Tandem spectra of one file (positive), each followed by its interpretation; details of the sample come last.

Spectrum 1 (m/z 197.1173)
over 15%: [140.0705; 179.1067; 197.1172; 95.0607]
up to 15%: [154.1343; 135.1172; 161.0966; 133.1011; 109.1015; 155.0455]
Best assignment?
Best ion formula, uncertain: C11H17O3+. Much of the strong signal is not assigned to this ion. Observed at 705 s.

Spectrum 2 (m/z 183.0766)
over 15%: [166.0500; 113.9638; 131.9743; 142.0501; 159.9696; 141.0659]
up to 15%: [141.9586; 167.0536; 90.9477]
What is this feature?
Best ion formula, uncertain: C8H11N2O3+. Another ion of the same compound would help confirm this. Much of the strong signal is not assigned to this ion. Observed at 712 s.

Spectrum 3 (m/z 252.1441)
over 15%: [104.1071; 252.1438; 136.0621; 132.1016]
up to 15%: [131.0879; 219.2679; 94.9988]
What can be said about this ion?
Ion C10H22NO6+, likely [M]+ of C10H22NO6; structure open. (p = 0.76). Observed at 696 s.
Annotated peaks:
- 104.1071 C5H14NO+
- 132.1016 C6H14NO2+
- 252.1438 C10H22NO6+ (precursor)
Possible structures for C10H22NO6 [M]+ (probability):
- C[N+](C)(C)CCOC(=O)C(O)C(O)C(O)CO (in silico), p=20%
- none of these, p=80%

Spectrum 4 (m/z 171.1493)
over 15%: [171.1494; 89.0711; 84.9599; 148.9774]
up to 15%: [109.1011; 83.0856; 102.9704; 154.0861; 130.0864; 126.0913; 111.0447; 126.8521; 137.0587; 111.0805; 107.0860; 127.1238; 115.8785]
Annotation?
Ion C9H19N2O+, likely [M+H]+ of C9H18N2O; structure open. A better scan would help confirm this. (p = 0.87). Observed at 714 s.
Annotated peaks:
- 83.0856 C6H11+
- 89.0711 C3H9N2O+
- 107.0860 C8H11+
- 109.1011 C8H13+
- 111.0805 C7H11O+
- 126.0913 C7H12NO+
- 127.1238 C7H15N2+
- 171.1494 C9H19N2O+ (precursor)

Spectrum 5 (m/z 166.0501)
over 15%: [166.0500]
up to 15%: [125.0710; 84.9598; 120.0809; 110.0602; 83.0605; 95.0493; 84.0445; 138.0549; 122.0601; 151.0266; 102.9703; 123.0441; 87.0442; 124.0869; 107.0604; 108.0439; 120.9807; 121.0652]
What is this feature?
Ion C8H8NO3+, likely [M+H]+ of C8H7NO3; structure open. Observed at 703 s.

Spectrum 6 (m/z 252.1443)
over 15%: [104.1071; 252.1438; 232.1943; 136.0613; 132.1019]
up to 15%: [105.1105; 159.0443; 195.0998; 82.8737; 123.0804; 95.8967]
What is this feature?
By mass alone: 132.1019 C6H14NO2+, 104.1071 C5H14NO+. Tentative formulas, best first: C10H22NO6+ (44% of fragment height). Observed at 727 s.

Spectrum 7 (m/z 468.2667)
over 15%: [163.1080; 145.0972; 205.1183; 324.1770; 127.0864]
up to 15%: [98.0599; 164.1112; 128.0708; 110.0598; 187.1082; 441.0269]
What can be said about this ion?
Likely Tobramycin, NCC1OC(OC2C(N)CC(N)C(OC3OC(CO)C(O)C(N)C3O)C2O)C(N)CC1O (C18H37N5O9, [M+H]+). (p = 0.89). Observed at 701 s.
Annotated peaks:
- 98.0599 C5H8NO+
- 110.0598 C6H8NO+
- 127.0864 C6H11N2O+
- 128.0708 C6H10NO2+
- 145.0972 C6H13N2O2+
- 163.1080 C6H15N2O3+
- 187.1082 C8H15N2O3+
- 205.1183 C8H17N2O4+
- 324.1770 C12H26N3O7+
Possible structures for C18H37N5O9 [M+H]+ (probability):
- Tobramycin, NCC1OC(OC2C(N)CC(N)C(OC3OC(CO)C(O)C(N)C3O)C2O)C(N)CC1O, p=89%
- none of these, p=11%

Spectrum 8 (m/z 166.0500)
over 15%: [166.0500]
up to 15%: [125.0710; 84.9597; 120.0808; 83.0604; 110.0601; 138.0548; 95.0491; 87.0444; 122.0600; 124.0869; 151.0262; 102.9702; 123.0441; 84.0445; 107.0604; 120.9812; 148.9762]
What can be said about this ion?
Ion C8H8NO3+, likely [M+H]+ of C8H7NO3; structure open. Observed at 688 s.

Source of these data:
Instrument: Q Exactive
Preparation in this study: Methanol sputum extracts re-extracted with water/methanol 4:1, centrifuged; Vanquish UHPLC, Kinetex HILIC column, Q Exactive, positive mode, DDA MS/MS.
Sample: run type: pooled QC; method: HILIC positive DDA Q Exactive
Dataset: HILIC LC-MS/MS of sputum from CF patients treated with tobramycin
